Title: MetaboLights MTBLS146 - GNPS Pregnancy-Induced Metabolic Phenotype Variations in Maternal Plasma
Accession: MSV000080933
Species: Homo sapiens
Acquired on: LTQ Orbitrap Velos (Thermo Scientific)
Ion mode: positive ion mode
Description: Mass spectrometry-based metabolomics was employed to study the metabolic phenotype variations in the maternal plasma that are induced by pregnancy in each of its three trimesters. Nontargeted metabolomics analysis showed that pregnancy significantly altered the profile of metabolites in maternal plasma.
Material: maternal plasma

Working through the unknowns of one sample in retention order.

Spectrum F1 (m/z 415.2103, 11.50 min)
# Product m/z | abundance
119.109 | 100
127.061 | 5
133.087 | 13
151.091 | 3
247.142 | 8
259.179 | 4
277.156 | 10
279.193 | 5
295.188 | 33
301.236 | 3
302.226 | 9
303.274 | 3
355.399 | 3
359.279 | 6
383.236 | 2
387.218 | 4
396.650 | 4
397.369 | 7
Tentative composition C24H31O6+. A better scan would help confirm this. Some main peaks are unassigned, so the spectrum may be mixed.

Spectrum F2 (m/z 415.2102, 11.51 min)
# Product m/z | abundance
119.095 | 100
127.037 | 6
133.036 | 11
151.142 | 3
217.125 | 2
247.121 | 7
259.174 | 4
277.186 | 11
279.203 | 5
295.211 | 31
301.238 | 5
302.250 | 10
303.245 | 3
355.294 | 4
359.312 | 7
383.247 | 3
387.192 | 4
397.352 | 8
Tentative composition C24H31O6+. A better scan would help confirm this. Some main peaks are unassigned, so the spectrum may be mixed.

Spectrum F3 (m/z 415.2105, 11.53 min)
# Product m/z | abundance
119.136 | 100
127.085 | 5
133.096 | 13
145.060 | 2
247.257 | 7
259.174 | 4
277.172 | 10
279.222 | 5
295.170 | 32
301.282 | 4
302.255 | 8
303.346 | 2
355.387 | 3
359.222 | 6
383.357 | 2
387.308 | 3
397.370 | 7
Tentative composition C24H31O6+. A better scan would help confirm this. Some main peaks are unassigned, so the spectrum may be mixed.

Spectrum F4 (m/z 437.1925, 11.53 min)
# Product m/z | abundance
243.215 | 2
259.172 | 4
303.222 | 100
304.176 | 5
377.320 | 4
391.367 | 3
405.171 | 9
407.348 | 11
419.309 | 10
Tentative composition C24H30NaO6+. This ion alone may not settle the call. Some main peaks are unassigned, so the spectrum may be mixed.

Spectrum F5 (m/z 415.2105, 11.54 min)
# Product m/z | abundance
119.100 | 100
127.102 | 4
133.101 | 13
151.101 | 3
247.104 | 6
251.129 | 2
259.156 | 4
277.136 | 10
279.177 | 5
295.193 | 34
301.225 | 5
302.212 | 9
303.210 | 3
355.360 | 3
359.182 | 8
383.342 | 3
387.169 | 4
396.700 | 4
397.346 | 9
Tentative composition C24H31O6+. A better scan would help confirm this. Some main peaks are unassigned, so the spectrum may be mixed.

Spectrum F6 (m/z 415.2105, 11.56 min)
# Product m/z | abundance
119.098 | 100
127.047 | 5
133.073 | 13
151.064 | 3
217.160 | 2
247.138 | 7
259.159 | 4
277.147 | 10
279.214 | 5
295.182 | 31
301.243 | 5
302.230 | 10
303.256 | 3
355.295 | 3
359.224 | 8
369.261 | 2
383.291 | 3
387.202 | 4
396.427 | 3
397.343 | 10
Tentative composition C24H31O6+. A better scan would help confirm this. Some main peaks are unassigned, so the spectrum may be mixed.

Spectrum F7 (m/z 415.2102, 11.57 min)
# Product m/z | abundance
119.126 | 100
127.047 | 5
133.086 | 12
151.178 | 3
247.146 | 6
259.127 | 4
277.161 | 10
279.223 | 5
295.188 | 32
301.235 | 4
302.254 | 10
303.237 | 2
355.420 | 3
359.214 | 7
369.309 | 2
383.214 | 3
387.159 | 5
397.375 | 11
Tentative composition C24H31O6+. A better scan would help confirm this. Some main peaks are unassigned, so the spectrum may be mixed.

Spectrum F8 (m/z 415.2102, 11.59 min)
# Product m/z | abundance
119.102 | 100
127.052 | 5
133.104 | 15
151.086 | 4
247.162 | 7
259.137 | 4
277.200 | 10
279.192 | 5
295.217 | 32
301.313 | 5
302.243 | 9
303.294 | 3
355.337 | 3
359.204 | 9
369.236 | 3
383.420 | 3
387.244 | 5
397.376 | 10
Tentative composition C24H31O6+. A better scan would help confirm this. Some main peaks are unassigned, so the spectrum may be mixed.
